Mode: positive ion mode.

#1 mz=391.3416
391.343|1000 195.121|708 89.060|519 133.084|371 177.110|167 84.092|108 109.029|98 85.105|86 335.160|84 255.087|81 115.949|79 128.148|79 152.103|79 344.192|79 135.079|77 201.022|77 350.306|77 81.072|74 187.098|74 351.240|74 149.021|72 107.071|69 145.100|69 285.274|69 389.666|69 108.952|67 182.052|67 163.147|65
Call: Small ions: 163.147 C12H19+, 145.100 C11H13+. No confident formula. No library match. Elutes at 7.2 min.

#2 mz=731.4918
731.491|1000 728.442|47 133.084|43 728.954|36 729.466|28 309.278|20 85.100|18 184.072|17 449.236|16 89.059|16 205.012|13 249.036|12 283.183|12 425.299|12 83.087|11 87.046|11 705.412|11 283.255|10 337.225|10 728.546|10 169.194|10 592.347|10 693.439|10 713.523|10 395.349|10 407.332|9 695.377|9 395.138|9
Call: Small ions: 169.194 C12H25+, 89.059 C4H9O2+, 85.100 C6H13+. No confident formula. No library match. Elutes at 7.2 min.

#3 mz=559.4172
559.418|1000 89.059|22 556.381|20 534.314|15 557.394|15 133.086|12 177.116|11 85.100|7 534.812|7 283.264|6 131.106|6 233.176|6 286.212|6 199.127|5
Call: Ion formula probably C29H60NaO8+. This scan alone may not settle the call. Elutes at 7.2 min.

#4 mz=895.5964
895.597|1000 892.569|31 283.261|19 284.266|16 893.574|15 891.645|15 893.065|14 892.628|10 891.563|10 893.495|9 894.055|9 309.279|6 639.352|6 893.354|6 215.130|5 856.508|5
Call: Ion formula probably C44H88NaO16+. Another ion of the same compound would help confirm this. Elutes at 7.2 min.

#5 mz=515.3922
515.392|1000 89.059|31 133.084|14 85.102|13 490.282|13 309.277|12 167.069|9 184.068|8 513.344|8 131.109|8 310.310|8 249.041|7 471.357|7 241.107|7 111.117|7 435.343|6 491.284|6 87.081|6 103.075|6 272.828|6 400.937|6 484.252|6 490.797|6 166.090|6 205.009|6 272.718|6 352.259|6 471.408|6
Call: Ion formula probably C27H56NaO7+. This scan alone may not settle the call. Elutes at 7.3 min.

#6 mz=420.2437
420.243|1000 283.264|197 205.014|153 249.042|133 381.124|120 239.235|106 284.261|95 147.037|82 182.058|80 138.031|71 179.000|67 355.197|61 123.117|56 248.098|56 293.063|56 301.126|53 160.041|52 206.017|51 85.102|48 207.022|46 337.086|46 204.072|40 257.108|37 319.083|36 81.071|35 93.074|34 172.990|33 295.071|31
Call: Small ions: 123.117 C9H15+. No confident formula. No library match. Elutes at 7.3 min.

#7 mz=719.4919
719.492|1000[C36H72NaO12+ precursor] 283.262|19[C18H35O2+] 463.250|8[C20H40NaO10+] 284.265|6
Call: Tentatively CCCCCCCCCCCCCCCC(=O)OCCOCCOCCOCCOCCOCCOCCOCCOCCOCCO or a related isomer (C36H72O12, [M+Na]+). Confidence 0.54. Elutes at 7.3 min.
Structure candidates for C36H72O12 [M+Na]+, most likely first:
- CCCCCCCCCCCCCCCC(=O)OCCOCCOCCOCCOCCOCCOCCOCCOCCOCCO 54%
- none of these 46%

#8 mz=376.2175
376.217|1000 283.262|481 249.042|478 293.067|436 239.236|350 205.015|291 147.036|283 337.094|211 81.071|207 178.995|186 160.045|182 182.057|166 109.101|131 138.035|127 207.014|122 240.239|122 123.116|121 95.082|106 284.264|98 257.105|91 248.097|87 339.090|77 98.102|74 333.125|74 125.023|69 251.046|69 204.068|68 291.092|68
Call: Small ions: 125.023 C6H5O3+, 123.116 C9H15+, 109.101 C8H13+. No confident formula. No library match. Elutes at 7.3 min.

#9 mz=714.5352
283.263|1000[C18H35O2+] 714.535|622[C36H76NO12+ precursor] 284.266|248 697.506|118[C36H73O12+ (loss of NH3)] 89.059|63[C4H9O2+] 133.086|63[C6H13O3+] 698.509|53 285.270|45 463.249|42 711.448|37 177.108|32 309.277|28 249.038|25 215.128|24 680.412|22 695.410|20
Call: Likely CCCCCCCCCCCCCCCC(=O)OCCOCCOCCOCCOCCOCCOCCOCCOCCOCCO or a close isomer (C36H72O12, [M+NH4]+). Likely class: Fatty Acyls. Confidence 0.71. Elutes at 7.3 min.
Structure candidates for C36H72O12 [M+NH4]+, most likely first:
- CCCCCCCCCCCCCCCC(=O)OCCOCCOCCOCCOCCOCCOCCOCCOCCOCCO 71%
- none of these 29%

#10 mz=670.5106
283.262|1000[C18H35O2+] 670.510|324[C34H72NO11+ precursor] 284.266|182 653.479|82[C34H69O11+ (loss of NH3)] 419.225|59 89.059|59[C4H9O2+] 133.085|38 177.112|32 654.485|30 309.278|29 184.071|25 215.125|24
Call: Likely CCCCCCCCCCCCCCCC(=O)OCCOCCOCCOCCOCCOCCOCCOCCOCCO or a close isomer (C34H68O11, [M+NH4]+). Confidence 0.70. Elutes at 7.3 min.
Structure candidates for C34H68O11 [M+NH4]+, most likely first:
- CCCCCCCCCCCCCCCC(=O)OCCOCCOCCOCCOCCOCCOCCOCCOCCO 70%
- none of these 30%

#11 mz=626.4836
283.263|1000[C18H35O2+] 623.032|415 626.484|337[C32H68NO10+ precursor] 284.266|204 609.459|137 624.035|106 610.460|48 133.086|42[C6H13O3+] 89.060|41[C4H9O2+] 177.113|27 215.130|26 285.271|25 541.005|21
Call: Ion formula probably C32H68NO10+. Another ion of the same compound would help confirm this. Confidence 0.80. Elutes at 7.4 min.

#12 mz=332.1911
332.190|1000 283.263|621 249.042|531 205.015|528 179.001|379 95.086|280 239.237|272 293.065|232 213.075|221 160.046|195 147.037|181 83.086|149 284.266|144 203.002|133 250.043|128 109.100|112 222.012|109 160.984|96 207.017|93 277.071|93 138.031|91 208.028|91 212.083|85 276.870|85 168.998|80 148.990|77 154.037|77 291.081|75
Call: Small ions: 109.100 C8H13+. No confident formula. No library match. Elutes at 7.4 min.

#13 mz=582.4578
283.262|1000[C18H35O2+] 582.458|263[C30H64NO9+ precursor] 284.264|211 565.430|158[C30H61O9+ (loss of NH3)] 566.433|71 89.060|47[C4H9O2+] 133.087|45 177.112|38 285.268|23 331.169|20
Call: Ion formula probably C30H64NO9+. Another ion of the same compound would help confirm this. Confidence 0.67. Elutes at 7.4 min.

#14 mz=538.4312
283.263|1000[C18H35O2+] 284.266|178 521.405|138 538.433|111[C28H60NO8+ precursor] 522.405|73 89.060|42 133.084|41 285.272|35
Call: Ion formula probably C28H60NO8+. Another ion of the same compound would help confirm this. Confidence 0.74. Elutes at 7.4 min.

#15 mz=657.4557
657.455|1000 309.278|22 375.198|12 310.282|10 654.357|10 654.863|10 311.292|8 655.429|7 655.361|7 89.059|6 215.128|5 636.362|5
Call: Ion formula probably C34H66NaO10+. This scan alone may not settle the call. Elutes at 7.5 min.

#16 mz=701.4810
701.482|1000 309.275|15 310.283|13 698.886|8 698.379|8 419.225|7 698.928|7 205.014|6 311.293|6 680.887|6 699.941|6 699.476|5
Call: Ion formula probably C36H70NaO11+. Elutes at 7.5 min.

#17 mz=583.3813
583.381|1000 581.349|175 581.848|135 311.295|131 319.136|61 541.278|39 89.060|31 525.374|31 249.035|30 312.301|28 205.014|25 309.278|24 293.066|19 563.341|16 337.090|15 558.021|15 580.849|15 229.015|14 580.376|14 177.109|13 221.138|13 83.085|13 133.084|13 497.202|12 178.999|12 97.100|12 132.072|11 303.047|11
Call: Small ions: 97.100 C7H13+, 89.060 C4H9O2+, 83.085 C6H11+. No confident formula. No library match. Elutes at 7.5 min.

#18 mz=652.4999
309.278|1000[C20H37O2+] 652.502|448[C34H70NO10+ precursor] 310.283|154 635.471|148[C34H67O10+ (loss of NH3)] 311.293|84[C20H39O2+] 133.086|57 636.476|54 89.059|53 649.431|43 205.022|41 375.200|39 184.071|38 249.043|34 649.398|33 650.393|27 649.894|27
Call: Tentatively CCCCCCCCC=CCCCCCCCC(=O)OCCOCCOCCOCCOCCOCCOCCOCCO or a related isomer (C34H66O10, [M+NH4]+). Confidence 0.58. Elutes at 7.5 min.
Structure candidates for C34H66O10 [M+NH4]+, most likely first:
- CCCCCCCCC=CCCCCCCCC(=O)OCCOCCOCCOCCOCCOCCOCCOCCO 58%
- none of these 42%

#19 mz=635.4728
309.278|1000[C20H37O2+] 310.283|188 632.477|122 133.086|72 311.292|71[C20H39O2+] 633.434|61 89.059|58 614.349|48 323.187|40 177.110|36 633.478|36 632.375|34 632.853|30 601.335|26 632.897|25 283.262|24 83.084|23 633.903|21 441.356|21 312.295|20
Call: Tentatively CCCCCCCCC=CCCCCCCCC(=O)OCCOCCOCCOCCOCCOCCOCCOCCO or a related isomer (C34H66O10, [M+H]+). Confidence 0.52. Elutes at 7.5 min.
Structure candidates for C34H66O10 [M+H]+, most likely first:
- CCCCCCCCC=CCCCCCCCC(=O)OCCOCCOCCOCCOCCOCCOCCOCCO 52%
- none of these 48%
